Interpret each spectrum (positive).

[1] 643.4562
55.0545 5 C4H7+
57.0338 4
67.0543 12 C5H7+
69.0699 10 C5H9+
79.0542 4
81.0698 18 C6H9+
83.0854 7 C6H11+
89.0596 3
91.0541 3
93.0698 7 C7H9+
95.0854 15 C7H11+
97.1011 5 C7H13+
107.0854 4
109.0647 10 C7H9O+
109.1011 8 C8H13+
119.0855 4 C9H11+
121.1011 4
123.1167 4
133.1010 5 C10H13+
135.1167 3
137.0596 15 C8H9O2+
161.0960 5 C11H13O+
337.2732 100 C21H37O3+
338.2767 11
Ion formula C39H63O7+; adduct and structure open. A better scan would help confirm this. (p = 0.95). RT 500 s.

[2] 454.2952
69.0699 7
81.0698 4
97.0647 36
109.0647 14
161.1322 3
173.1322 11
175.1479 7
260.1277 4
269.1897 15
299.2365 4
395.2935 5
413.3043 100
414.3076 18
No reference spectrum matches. No formula scored well. Low-mass fragments fit 173.1322 C13H17+, 109.0647 C7H9O+, 97.0647 C6H9O+, 69.0699 C5H9+. RT 500 s.

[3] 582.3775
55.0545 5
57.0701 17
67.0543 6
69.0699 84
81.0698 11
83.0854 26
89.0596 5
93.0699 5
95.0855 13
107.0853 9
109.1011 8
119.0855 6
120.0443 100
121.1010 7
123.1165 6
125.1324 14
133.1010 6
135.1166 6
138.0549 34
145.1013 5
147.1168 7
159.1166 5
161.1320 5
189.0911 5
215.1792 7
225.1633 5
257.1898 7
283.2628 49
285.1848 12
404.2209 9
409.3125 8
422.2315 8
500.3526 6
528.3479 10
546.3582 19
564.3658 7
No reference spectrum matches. Candidate ion formulas, none certain: C35H52NO6+, score 0.85. Under C35H52NO6+: fragments: 546.3582 C35H48NO4+, 528.3479 C35H46NO3+, 500.3526 C34H46NO2+, 422.2315 C26H32NO4+, 285.1848 C19H25O2+, 283.2628 C18H35O2+, 257.1898 C18H25O+, 225.1633 C17H21+, 215.1792 C16H23+, 189.0911 C12H13O2+, 161.1320 C12H17+, 159.1166 C12H15+, 147.1168 C11H15+, 145.1013 C11H13+, 138.0549 C7H8NO2+, 135.1166 C10H15+, 133.1010 C10H13+, 125.1324 C9H17+, 123.1165 C9H15+, 120.0443 C7H6NO+, 119.0855 C9H11+, 109.1011 C8H13+, 107.0853 C8H11+, 95.0855 C7H11+, 93.0699 C7H9+, 83.0854 C6H11+, 81.0698 C6H9+, 69.0699 C5H9+, 67.0543 C5H7+, 57.0701 C4H9+, 55.0545 C4H7+. RT 501 s.

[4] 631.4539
55.0545 1 C4H7+
67.0543 2 C5H7+
69.0699 2 C5H9+
79.0542 1 C6H7+
81.0698 5 C6H9+
83.0854 2 C6H11+
93.0698 2 C7H9+
95.0855 4 C7H11+
107.0854 2 C8H11+
109.0647 3 C7H9O+
109.1011 2 C8H13+
119.0855 1 C9H11+
121.1011 2
133.1010 1 C10H13+
135.1166 1 C10H15+
137.0596 7 C8H9O2+
147.1165 1 C11H15+
165.1272 4 C11H17O+
195.0992 5 C9H16NaO3+
275.2003 2 C18H27O2+
279.1566 2 C14H24NaO4+
281.1355 2 C13H22NaO5+
293.2108 6 C18H29O3+
306.2781 1
307.2262 9 C19H31O3+
315.1926 2 C18H28NaO3+
317.2079 2 C18H30NaO3+
319.2244 2 C18H32NaO3+
333.2031 6 C18H30NaO4+
335.2186 3 C18H32NaO4+
351.2136 22 C18H32NaO5+
352.2175 3
353.2292 18 C18H34NaO5+
354.2318 2
613.4406 2
631.4565 100 C36H64NaO7+ precursor
Ion C36H64NaO7+, likely [M+Na]+ of C36H64O7; structure open. A better scan would help confirm this. (p = 0.79). RT 502 s.

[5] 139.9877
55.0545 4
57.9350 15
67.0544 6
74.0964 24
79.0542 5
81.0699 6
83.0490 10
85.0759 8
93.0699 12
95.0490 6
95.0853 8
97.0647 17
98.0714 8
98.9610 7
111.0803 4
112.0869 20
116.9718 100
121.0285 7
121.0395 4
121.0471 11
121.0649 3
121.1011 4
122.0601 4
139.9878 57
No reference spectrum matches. No formula scored well. RT 503 s.

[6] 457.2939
55.0545 9 C4H7+
57.0701 18 C4H9+
69.0699 100 C5H9+
81.0698 24 C6H9+
83.0854 34 C6H11+
93.0698 9 C7H9+
95.0854 22 C7H11+
97.0647 15 C6H9O+
107.0854 14 C8H11+
109.1011 16 C8H13+
119.0854 9 C9H11+
121.1011 10
123.1167 12 C9H15+
125.1323 12 C9H17+
133.1011 9 C10H13+
135.1167 10 C10H15+
137.0232 20 C7H5O3+
147.1166 10 C11H15+
159.0917 11
161.1323 8 C12H17+
175.1482 9 C13H19+
188.0703 30
203.0701 30 C12H11O3+
205.0974 10
229.1220 10 C15H17O2+
245.1167 16 C15H17O3+
247.1323 15 C15H19O3+
297.1483 10 C19H21O3+
315.1589 13 C19H23O4+
411.2871 14
415.3109 45
416.3136 9
417.2755 9
421.2704 19
439.2782 17
457.2880 10
Ion C28H41O5+, likely [M+H]+ of C28H40O5; structure open. (p = 0.75). RT 503 s.

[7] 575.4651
55.0545 15 C4H7+
57.0701 25 C4H9+
67.0543 62 C5H7+
69.0699 36 C5H9+
71.0855 22 C5H11+
79.0542 13 C6H7+
81.0698 100 C6H9+
83.0854 27 C6H11+
85.1011 13 C6H13+
91.0541 12 C7H7+
93.0698 20 C7H9+
95.0854 87 C7H11+
97.1011 19 C7H13+
105.0698 17 C8H9+
107.0854 22 C8H11+
109.1011 40 C8H13+
119.0855 19 C9H11+
121.1011 25
123.1167 40 C9H15+
125.0961 9 C8H13O+
133.1011 13 C10H13+
135.1167 12 C10H15+
137.1324 18 C10H17+
139.1117 12 C9H15O+
145.1011 8 C11H13+
147.1167 41 C11H15+
149.1324 9 C11H17+
161.1324 7 C12H17+
163.0389 7 C9H7O3+
165.1273 21 C11H17O+
173.1321 9 C13H17+
175.1480 9 C13H19+
262.2527 15
279.2317 32 C18H31O2+
389.3400 8 C26H45O2+
557.4560 17 C36H61O4+ (loss of H2O)
Ion formula probably C36H63O5+. RT 504 s.

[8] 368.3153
62.0602 10 C2H8NO+
67.0543 3
69.0699 5 C5H9+
81.0698 7 C6H9+
83.0854 4
86.0599 13 C4H8NO+
87.0440 5 C4H7O2+
95.0854 6 C7H11+
104.0705 11 C4H10NO2+
109.1011 5 C8H13+
123.1166 3
149.0958 3
308.2943 100 C20H38NO+ (loss of C2H4O2)
309.2982 14
326.3047 9 C20H40NO2+ (loss of C2H2O)
368.3113 3 C22H42NO3+ precursor
A weak lead: FA 19:1 amide of beta-alanine, C22H41NO3, [M+H]+. (p = 0.69). RT 505 s.

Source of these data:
Source: Alternaria
Instrument: Q Exactive
Material: fungal culture extract
Method: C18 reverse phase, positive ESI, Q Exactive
Time: 3 weeks
Extract: ethyl acetate
Project: Chemical and Genetic Fungal Diversity
Keywords: LCMS, ALTERNARIA
